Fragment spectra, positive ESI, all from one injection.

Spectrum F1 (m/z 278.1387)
+++ [>50%]: 278.1398 [C15H20NO4+ (precursor)]
+ [<10%]: 83.0493 [C5H7O+] 94.0653 [C6H8N+] 98.0601 [C5H8NO+] 136.0757 [C8H10NO+] 190.0868 [C11H12NO2+ (loss of C4H8O2)] 214.0866 [C13H12NO2+ (loss of C2H8O2)] 216.1022 [C13H14NO2+ (loss of C2H6O2)] 218.1181 [C13H16NO2+ (loss of C2H4O2)] 232.0971 [C13H14NO3+ (loss of C2H6O)] 234.1114 234.1605 242.1020 246.1339 260.0662 260.0928 260.1320 261.1241
Identity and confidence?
Tentative composition C15H20NO4+. RT 0.9 min.

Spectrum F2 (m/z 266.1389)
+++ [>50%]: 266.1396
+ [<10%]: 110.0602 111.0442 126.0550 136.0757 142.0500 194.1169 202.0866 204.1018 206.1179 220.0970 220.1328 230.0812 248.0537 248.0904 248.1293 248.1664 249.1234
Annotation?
Tentative composition C14H20NO4+. RT 1.0 min.

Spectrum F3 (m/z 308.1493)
+++ [>50%]: 308.1501 [C16H22NO5+ (precursor)]
+ [<10%]: 88.0758 [C4H10NO+] 100.0756 [C5H10NO+] 124.0754 [C7H10NO+] 135.0443 [C8H7O2+] 154.0499 [C7H8NO3+] 161.0712 178.0866 [C10H12NO2+] 204.1022 [C12H14NO2+] 258.1335 [C12H20NO5+ (loss of C4H2)] 262.1081 [C14H16NO4+ (loss of C2H6O)] 263.1103 272.1115 276.1444 290.1029 290.1479 291.0982 291.1344
Best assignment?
Tentative composition C16H22NO5+. RT 1.0 min.
Structure candidates for C16H21NO5 [M+H]+, most likely first: 10% C=C(C)C(=O)Nc1ccc2c(c1)OCCOCCOCCO2; 90% none of these

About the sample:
Source given for the study: environmental samples
MS platform: Q Exactive
Method: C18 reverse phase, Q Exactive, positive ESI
Extract: solid phase extraction (PPL), methanol
Material: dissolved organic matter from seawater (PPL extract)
Dataset: Lab ETNP 2017 and 2018
Accession: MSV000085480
